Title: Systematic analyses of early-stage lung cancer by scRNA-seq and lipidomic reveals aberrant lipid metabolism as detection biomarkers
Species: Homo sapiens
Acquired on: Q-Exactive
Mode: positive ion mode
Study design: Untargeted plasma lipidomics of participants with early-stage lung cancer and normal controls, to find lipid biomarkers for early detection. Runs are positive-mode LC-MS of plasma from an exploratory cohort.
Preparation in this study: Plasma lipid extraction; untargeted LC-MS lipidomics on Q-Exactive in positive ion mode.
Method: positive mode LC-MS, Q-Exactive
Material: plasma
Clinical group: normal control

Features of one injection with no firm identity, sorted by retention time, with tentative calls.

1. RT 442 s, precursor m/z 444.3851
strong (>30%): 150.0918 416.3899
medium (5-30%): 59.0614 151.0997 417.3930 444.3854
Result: Ion formula probably C29H50NO2+. This ion alone may not settle the call.
Fragment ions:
  150.0918 C9H12NO+
  416.3899 C28H50NO+ loss of CO
  444.3854 C29H50NO2+ precursor

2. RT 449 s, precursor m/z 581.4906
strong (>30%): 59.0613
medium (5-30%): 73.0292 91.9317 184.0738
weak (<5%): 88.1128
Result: Small ions: 73.0292 C3H5O2+, 59.0613 C2H7N2+. Tentative formulas, best first: C34H65N2O5+ 0.21.

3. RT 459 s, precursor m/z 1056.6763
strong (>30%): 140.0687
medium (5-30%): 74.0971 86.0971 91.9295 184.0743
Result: Small ions: 86.0971 C5H12N+, 74.0971 C4H12N+.
